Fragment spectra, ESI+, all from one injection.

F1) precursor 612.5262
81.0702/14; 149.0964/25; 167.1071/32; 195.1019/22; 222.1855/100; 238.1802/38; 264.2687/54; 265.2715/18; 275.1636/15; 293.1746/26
Low-mass fragments fit 81.0702 C6H9+. No confident formula. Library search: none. Eluted at 370 s.

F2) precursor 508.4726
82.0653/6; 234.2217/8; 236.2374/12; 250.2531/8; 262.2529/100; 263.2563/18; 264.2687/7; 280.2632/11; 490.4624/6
Tentatively the lipid Cer 32:2;O2 (C32H61NO3, [M+H]+). Estimated probability 0.59. Eluted at 364 s.
Peak formulas, by exact mass: m/z 82.0653 C5H8N+ | m/z 234.2217 C16H28N+ | m/z 236.2374 C16H30N+ | m/z 250.2531 C17H32N+ | m/z 262.2529 C18H32N+ | m/z 264.2687 C18H34N+ | m/z 280.2632 C18H34NO+ | m/z 490.4624 C32H60NO2+ (loss of H2O)

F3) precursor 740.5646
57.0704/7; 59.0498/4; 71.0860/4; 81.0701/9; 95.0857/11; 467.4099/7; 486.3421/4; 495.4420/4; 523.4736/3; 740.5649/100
Low-mass fragments fit 95.0857 C7H11+, 81.0701 C6H9+, 71.0860 C5H11+, 59.0498 C3H7O+, 57.0704 C4H9+. No confident formula. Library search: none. Eluted at 377 s.

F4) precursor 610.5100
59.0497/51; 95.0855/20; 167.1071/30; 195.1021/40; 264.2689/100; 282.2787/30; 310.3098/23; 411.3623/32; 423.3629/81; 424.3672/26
Low-mass fragments fit 95.0855 C7H11+, 59.0497 C3H7O+. No confident formula. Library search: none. Eluted at 378 s.

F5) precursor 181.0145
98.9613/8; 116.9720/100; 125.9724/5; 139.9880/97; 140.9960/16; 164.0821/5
Likely inorganic or metal-containing ion. Estimated probability 0.80. Eluted at 362 s.

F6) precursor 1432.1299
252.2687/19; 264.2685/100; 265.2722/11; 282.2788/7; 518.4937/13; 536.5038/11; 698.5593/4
Best ion formula, uncertain: C80H155N2O18+. Estimated probability 0.54. Eluted at 365 s.
Peak formulas, by exact mass: m/z 252.2687 C17H34N+ | m/z 264.2685 C18H34N+ | m/z 282.2788 C18H36NO+ | m/z 518.4937 C34H64NO2+

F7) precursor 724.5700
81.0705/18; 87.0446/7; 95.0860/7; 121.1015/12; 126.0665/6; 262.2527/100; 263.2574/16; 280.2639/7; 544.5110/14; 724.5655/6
Tentatively the lipid HexCer 36:3;O2 (C42H77NO8, [M+H]+). Estimated probability 0.63. Eluted at 372 s.
Peak formulas, by exact mass: m/z 81.0705 C6H9+ | m/z 87.0446 C4H7O2+ | m/z 95.0860 C7H11+ | m/z 121.1015 C9H13+ | m/z 262.2527 C18H32N+ | m/z 280.2639 C18H34NO+ | m/z 544.5110 C36H66NO2+ | m/z 724.5655 C42H78NO8+ precursor

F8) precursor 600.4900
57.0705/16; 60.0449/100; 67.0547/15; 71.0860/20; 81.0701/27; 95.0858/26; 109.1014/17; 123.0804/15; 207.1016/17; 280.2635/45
Low-mass fragments fit 109.1014 C8H13+, 95.0858 C7H11+, 81.0701 C6H9+, 71.0860 C5H11+, 67.0547 C5H7+, 60.0449 C2H6NO+, 57.0705 C4H9+. No confident formula. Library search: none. Eluted at 367 s.

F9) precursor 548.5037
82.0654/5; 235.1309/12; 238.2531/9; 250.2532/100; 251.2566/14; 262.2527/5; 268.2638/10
Tentatively the lipid Cer 35:3;O2 (C35H65NO3, [M+H]+). Estimated probability 0.53. Eluted at 379 s.
Peak formulas, by exact mass: m/z 82.0654 C5H8N+ | m/z 238.2531 C16H32N+ | m/z 250.2532 C17H32N+ | m/z 262.2527 C18H32N+ | m/z 268.2638 C17H34NO+

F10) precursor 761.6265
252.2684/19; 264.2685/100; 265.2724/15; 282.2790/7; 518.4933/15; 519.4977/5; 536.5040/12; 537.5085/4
Tentatively the lipid HexCer 36:1;O3 (C42H81NO9, [M+NH4]+). Estimated probability 0.53. Eluted at 364 s.
Peak formulas, by exact mass: m/z 252.2684 C17H34N+ | m/z 264.2685 C18H34N+ | m/z 282.2790 C18H36NO+ | m/z 536.5040 C34H66NO3+

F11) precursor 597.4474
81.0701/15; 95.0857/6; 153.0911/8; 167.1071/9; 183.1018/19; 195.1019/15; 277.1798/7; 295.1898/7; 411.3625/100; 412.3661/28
Low-mass fragments fit 95.0857 C7H11+, 81.0701 C6H9+. No confident formula. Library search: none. Eluted at 366 s.

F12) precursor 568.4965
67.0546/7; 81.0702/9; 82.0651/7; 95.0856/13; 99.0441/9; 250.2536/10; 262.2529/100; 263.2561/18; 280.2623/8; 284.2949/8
Best ion formula, uncertain: C34H66NO5+. The call may need more than this one scan. Estimated probability 0.67. Eluted at 374 s.
Peak formulas, by exact mass: m/z 67.0546 C5H7+ | m/z 81.0702 C6H9+ | m/z 95.0856 C7H11+ | m/z 99.0441 C5H7O2+ | m/z 250.2536 C17H32N+ | m/z 262.2529 C18H32N+ | m/z 280.2623 C18H34NO+ | m/z 284.2949 C18H38NO+

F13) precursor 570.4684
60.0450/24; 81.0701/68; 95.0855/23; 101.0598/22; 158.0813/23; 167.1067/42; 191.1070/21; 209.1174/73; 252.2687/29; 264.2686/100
Low-mass fragments fit 95.0855 C7H11+, 81.0701 C6H9+, 60.0450 C2H6NO+. No confident formula. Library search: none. Eluted at 368 s.

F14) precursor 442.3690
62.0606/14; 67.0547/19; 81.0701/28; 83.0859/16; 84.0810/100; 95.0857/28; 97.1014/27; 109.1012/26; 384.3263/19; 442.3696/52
C29H48NO2+; most likely C29H47NO2 as [M+H]+. No structure assigned. A better scan would help confirm this. Estimated probability 0.76. Eluted at 376 s.
Peak formulas, by exact mass: m/z 62.0606 C2H8NO+ | m/z 67.0547 C5H7+ | m/z 81.0701 C6H9+ | m/z 83.0859 C6H11+ | m/z 84.0810 C5H10N+ | m/z 95.0857 C7H11+ | m/z 97.1014 C7H13+ | m/z 109.1012 C8H13+ | m/z 384.3263 C26H42NO+ (loss of C3H6O) | m/z 442.3696 C29H48NO2+ precursor
Possible structures for C29H47NO2 [M+H]+ (probability): COC1CCC2(C)C(CCC3C4CCC5(CC(C)=C4CC32)OC2CC(C)CNC2C5C)C1 (0.12) | CC(CC1CCCCN(C)C1=O)C1CCC2C3CC=C4CC(O)CCC4(C)C3CCC12C (0.08) | CCN1CCCC(CC(C)C2CCC3C4CC=C5CC(O)CCC5(C)C4CCC23C)C1=O (0.05) | CC1=C2CC3C(CCC4CC(C)CCC43C)C2CCC2(C1)OC1CC(C)CN(O)C1C2C (0.03) | other (0.72)

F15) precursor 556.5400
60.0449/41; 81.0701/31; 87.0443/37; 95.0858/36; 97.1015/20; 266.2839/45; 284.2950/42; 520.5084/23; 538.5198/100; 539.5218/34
Low-mass fragments fit 97.1015 C7H13+, 95.0858 C7H11+, 87.0443 C4H7O2+, 81.0701 C6H9+, 60.0449 C2H6NO+. No confident formula. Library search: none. Eluted at 377 s.

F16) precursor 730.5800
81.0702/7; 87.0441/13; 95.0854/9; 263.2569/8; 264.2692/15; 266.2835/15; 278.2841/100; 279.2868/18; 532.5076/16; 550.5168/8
Low-mass fragments fit 95.0854 C7H11+, 87.0441 C4H7O2+, 81.0702 C6H9+. Ranked ion formulas (unconfirmed): C41H80NO9+, score 0.39. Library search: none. Eluted at 374 s.

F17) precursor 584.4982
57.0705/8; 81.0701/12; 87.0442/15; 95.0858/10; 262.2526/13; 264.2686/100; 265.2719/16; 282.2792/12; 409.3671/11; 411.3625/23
Best ion formula, uncertain: C36H67NNaO3+. Another ion of the same compound would help confirm this. Estimated probability 0.53. Eluted at 366 s.
Peak formulas, by exact mass: m/z 57.0705 C4H9+ | m/z 81.0701 C6H9+ | m/z 87.0442 C4H7O2+ | m/z 95.0858 C7H11+ | m/z 264.2686 C18H34N+ | m/z 282.2792 C18H36NO+ | m/z 411.3625 C27H48NaO+

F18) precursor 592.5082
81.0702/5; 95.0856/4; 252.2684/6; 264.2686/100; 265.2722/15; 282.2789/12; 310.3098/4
Likely the lipid Cer 40:7;O2 (C40H67NO3, [M+H-H2O]+). Estimated probability 0.81. Eluted at 375 s.
Peak formulas, by exact mass: m/z 81.0702 C6H9+ | m/z 95.0856 C7H11+ | m/z 252.2684 C17H34N+ | m/z 264.2686 C18H34N+ | m/z 282.2789 C18H36NO+ | m/z 310.3098 C20H40NO+

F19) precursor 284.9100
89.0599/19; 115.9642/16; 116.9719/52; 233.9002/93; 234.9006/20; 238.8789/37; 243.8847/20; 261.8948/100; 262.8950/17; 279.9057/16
Likely inorganic or metal-containing ion. Estimated probability 0.80. Eluted at 380 s.

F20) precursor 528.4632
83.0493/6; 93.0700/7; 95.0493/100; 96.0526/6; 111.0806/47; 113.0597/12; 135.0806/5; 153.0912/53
Best ion formula, uncertain: C31H62NO5+. Another ion of the same compound would help confirm this. Estimated probability 0.53. Eluted at 377 s.
Peak formulas, by exact mass: m/z 83.0493 C5H7O+ | m/z 93.0700 C7H9+ | m/z 95.0493 C6H7O+ | m/z 111.0806 C7H11O+ | m/z 113.0597 C6H9O2+ | m/z 135.0806 C9H11O+ | m/z 153.0912 C9H13O2+

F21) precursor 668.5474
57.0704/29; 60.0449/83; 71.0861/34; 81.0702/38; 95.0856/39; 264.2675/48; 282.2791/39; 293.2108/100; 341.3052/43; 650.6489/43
Best ion formula, uncertain: C39H74NO7+. A better scan would help confirm this. Estimated probability 0.79. Eluted at 381 s.
Peak formulas, by exact mass: m/z 57.0704 C4H9+ | m/z 71.0861 C5H11+ | m/z 81.0702 C6H9+ | m/z 95.0856 C7H11+ | m/z 264.2675 C18H34N+ | m/z 282.2791 C18H36NO+ | m/z 293.2108 C18H29O3+ | m/z 341.3052 C21H41O3+

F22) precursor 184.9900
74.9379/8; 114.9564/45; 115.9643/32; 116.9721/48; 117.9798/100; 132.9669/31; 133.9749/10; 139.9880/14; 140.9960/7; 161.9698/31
Likely inorganic or metal-containing ion. Estimated probability 0.80. Eluted at 372 s.

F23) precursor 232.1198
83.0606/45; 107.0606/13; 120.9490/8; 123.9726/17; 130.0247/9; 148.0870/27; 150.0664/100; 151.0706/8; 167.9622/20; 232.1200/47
C11H14N5O+; most likely C11H13N5O as [M+H]+. No structure assigned. Estimated probability 0.83. Eluted at 368 s.
Peak formulas, by exact mass: m/z 83.0606 C4H7N2+ | m/z 107.0606 C6H7N2+ | m/z 148.0870 C8H10N3+ (loss of C3H4N2O) | m/z 150.0664 C7H8N3O+ (loss of C4H6N2) | m/z 232.1200 C11H14N5O+ precursor

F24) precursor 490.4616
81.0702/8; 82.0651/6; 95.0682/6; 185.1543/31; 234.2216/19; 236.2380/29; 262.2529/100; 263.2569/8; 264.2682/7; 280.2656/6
Likely the lipid Cer 32:2;O2 (C32H61NO3, [M+H-H2O]+). Estimated probability 0.86. Eluted at 364 s.
Peak formulas, by exact mass: m/z 81.0702 C6H9+ | m/z 82.0651 C5H8N+ | m/z 185.1543 C11H21O2+ | m/z 234.2216 C16H28N+ | m/z 236.2380 C16H30N+ | m/z 262.2529 C18H32N+ | m/z 264.2682 C18H34N+ | m/z 280.2656 C18H34NO+

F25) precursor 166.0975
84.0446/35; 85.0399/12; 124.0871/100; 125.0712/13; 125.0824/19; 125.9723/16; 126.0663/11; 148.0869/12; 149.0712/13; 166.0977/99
C8H12N3O+; most likely C8H11N3O as [M+H]+. No structure assigned. Estimated probability 0.78. Eluted at 366 s.
Peak formulas, by exact mass: m/z 84.0446 C4H6NO+ (loss of C4H6N2) | m/z 85.0399 C3H5N2O+ (loss of C5H7N) | m/z 124.0871 C6H10N3+ (loss of C2H2O) | m/z 125.0712 C6H9N2O+ (loss of C2H3N) | m/z 126.0663 C5H8N3O+ (loss of C3H4) | m/z 148.0869 C8H10N3+ (loss of H2O) | m/z 149.0712 C8H9N2O+ (loss of NH3) | m/z 166.0977 C8H12N3O+ precursor
Possible structures for C8H11N3O [M+H]+ (probability): N-(2,4-diaminophenyl)acetamide, CC(=O)Nc1ccc(N)cc1N (0.06) | CC(=O)Nc1ccc(C)c(N)n1 (in silico) (0.05) | CC(=O)Nc1nc(N)ccc1C (in silico) (0.04) | CC(=O)Nc1cc(C)cc(N)n1 (in silico) (0.04) | other (0.81)

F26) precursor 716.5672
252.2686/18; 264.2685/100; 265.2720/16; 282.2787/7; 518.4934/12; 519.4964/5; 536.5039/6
Likely the lipid HexCer 34:1;O3 (C40H77NO9, [M+H]+). Estimated probability 0.73. Eluted at 363 s.
Peak formulas, by exact mass: m/z 252.2686 C17H34N+ | m/z 264.2685 C18H34N+ | m/z 282.2787 C18H36NO+ | m/z 518.4934 C34H64NO2+ | m/z 536.5039 C34H66NO3+

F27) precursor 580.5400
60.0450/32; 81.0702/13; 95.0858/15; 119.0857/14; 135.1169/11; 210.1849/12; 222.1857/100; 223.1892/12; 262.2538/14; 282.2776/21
Low-mass fragments fit 135.1169 C10H15+, 119.0857 C9H11+, 95.0858 C7H11+, 81.0702 C6H9+, 60.0450 C2H6NO+. No confident formula. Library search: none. Eluted at 376 s.

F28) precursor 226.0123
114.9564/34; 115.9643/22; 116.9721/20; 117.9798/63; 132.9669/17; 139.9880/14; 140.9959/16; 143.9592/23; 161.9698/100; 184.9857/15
Likely inorganic or metal-containing ion. Estimated probability 0.80. Eluted at 379 s.

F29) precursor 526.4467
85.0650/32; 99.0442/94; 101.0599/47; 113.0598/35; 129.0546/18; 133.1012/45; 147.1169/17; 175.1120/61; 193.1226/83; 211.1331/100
Best ion formula, uncertain: C31H60NO5+. Another ion of the same compound would help confirm this. Estimated probability 0.54. Eluted at 363 s.
Peak formulas, by exact mass: m/z 85.0650 C5H9O+ | m/z 99.0442 C5H7O2+ | m/z 101.0599 C5H9O2+ | m/z 113.0598 C6H9O2+ | m/z 129.0546 C6H9O3+ | m/z 133.1012 C10H13+ | m/z 147.1169 C11H15+ | m/z 175.1120 C12H15O+ | m/z 193.1226 C12H17O2+ | m/z 211.1331 C12H19O3+

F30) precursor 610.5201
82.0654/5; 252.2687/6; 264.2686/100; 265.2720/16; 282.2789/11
Likely the lipid Cer 40:7;O2 (C40H67NO3, [M+H]+). Estimated probability 0.80. Eluted at 375 s.
Peak formulas, by exact mass: m/z 82.0654 C5H8N+ | m/z 252.2687 C17H34N+ | m/z 264.2686 C18H34N+ | m/z 282.2789 C18H36NO+

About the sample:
Organism: Homo sapiens
Acquired on: Q Exactive
Study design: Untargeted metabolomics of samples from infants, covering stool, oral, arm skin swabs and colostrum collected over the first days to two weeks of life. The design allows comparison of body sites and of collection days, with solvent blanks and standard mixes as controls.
Material: feces
Extract: ethanol-water (9:1)
Time: day 1
Method: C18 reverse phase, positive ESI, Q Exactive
